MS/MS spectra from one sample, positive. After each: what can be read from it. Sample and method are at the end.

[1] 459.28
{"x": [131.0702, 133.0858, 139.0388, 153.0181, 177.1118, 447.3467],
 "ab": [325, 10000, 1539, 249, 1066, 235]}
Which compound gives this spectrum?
Low-mass fragments fit 139.0388 C7H7O3+, 133.0858 C6H13O3+. Commonly read as 133.0858 (polyethylene glycol unit), though other structures fit. Elutes at 2.4 min.

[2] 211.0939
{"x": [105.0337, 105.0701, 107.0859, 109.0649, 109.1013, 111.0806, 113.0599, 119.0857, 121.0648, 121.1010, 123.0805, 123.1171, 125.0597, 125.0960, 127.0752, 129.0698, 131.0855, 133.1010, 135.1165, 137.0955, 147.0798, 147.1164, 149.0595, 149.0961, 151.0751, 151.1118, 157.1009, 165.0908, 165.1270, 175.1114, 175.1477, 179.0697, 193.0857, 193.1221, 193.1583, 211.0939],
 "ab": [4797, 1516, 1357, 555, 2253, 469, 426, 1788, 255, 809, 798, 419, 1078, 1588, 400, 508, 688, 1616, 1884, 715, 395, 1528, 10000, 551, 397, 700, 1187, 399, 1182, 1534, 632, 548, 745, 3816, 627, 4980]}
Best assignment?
Low-mass fragments fit 125.0960 C8H13O+, 109.1013 C8H13+. Elutes at 2.4 min.

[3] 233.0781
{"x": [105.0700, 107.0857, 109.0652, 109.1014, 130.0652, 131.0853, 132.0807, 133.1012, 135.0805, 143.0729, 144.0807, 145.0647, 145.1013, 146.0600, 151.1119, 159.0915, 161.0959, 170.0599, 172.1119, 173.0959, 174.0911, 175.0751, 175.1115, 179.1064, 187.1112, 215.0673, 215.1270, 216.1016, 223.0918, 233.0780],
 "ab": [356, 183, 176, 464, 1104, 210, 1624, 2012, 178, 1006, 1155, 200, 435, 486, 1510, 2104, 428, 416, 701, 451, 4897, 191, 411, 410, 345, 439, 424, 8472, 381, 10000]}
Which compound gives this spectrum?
Low-mass fragments fit 159.0915 C10H11N2+, 133.1012 C10H13+, 130.0652 C9H8N+, 109.1014 C8H13+. Commonly read as 159.0915 (tryptophan immonium), though other structures fit. Elutes at 2.4 min.

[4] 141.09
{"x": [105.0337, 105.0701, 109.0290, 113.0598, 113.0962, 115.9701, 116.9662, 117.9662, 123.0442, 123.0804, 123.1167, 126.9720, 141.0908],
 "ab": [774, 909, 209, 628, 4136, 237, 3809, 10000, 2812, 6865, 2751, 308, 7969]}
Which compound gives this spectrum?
Low-mass fragments fit 123.0804 C8H11O+, 113.0962 C7H13O+, 113.0598 C6H9O2+. Elutes at 2.4 min.

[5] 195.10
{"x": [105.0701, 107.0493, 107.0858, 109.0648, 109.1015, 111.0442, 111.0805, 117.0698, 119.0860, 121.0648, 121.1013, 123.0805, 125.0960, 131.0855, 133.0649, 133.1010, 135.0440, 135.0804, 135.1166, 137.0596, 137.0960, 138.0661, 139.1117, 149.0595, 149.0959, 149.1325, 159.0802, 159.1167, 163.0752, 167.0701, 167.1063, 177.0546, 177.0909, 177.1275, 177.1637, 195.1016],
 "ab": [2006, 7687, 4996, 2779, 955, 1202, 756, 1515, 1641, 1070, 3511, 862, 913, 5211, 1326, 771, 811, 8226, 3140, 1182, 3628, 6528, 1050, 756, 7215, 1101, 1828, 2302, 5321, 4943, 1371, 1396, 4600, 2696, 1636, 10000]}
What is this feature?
Low-mass fragments fit 149.0959 C10H13O+, 139.1117 C9H15O+, 138.0661 C6H8N3O+, 137.0960 C9H13O+, 135.1166 C10H15+, 135.0804 C9H11O+, 133.1010 C10H13+, 131.0855 C10H11+, 125.0960 C8H13O+, 123.0805 C8H11O+, 121.0648 C8H9O+, 117.0698 C9H9+, 111.0805 C7H11O+, 111.0442 C6H7O2+, 109.1015 C8H13+, 109.0648 C7H9O+, 107.0858 C8H11+, 107.0493 C7H7O+, 105.0701 C8H9+. Elutes at 2.4 min.

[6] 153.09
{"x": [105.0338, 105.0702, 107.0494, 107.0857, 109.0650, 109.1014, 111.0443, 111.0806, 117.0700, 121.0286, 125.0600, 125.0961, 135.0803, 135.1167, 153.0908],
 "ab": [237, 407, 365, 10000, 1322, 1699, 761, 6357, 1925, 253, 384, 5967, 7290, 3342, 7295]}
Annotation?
Low-mass fragments fit 135.0803 C9H11O+, 125.0961 C8H13O+, 111.0806 C7H11O+, 111.0443 C6H7O2+, 109.1014 C8H13+, 109.0650 C7H9O+, 107.0857 C8H11+. Elutes at 2.4 min.

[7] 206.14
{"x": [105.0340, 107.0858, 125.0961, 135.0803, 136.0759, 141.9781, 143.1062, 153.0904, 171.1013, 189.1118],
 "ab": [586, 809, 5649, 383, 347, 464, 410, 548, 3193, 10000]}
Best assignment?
Not annotated. Elutes at 2.5 min.

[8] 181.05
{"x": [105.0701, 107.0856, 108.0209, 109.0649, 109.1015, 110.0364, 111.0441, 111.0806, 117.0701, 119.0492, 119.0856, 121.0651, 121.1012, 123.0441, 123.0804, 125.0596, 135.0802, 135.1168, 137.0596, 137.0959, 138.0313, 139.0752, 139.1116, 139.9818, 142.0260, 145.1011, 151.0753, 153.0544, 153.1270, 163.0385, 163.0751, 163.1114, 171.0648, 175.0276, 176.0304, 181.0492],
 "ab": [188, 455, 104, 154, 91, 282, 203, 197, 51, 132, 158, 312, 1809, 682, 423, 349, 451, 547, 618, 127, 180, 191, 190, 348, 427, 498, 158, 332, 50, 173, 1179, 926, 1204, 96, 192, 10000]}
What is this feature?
Low-mass fragments fit 153.0544 C8H9O3+, 125.0596 C7H9O2+, 123.0441 C7H7O2+, 121.0651 C8H9O+, 111.0441 C6H7O2+, 109.0649 C7H9O+, 105.0701 C8H9+. Elutes at 2.5 min.

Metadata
Listed for the study as a whole: Homo sapiens, Felis catus
Acquired on: qExactive
Study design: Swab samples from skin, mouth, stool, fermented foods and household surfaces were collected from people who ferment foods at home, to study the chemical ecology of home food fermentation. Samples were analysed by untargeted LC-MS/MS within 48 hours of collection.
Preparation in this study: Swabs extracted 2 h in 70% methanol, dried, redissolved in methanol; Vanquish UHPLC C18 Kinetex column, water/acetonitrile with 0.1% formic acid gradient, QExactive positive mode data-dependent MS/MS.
Extract: 70% methanol swab extract
Method: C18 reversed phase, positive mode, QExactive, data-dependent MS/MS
Project: Fermentation Festival Samples GNPS
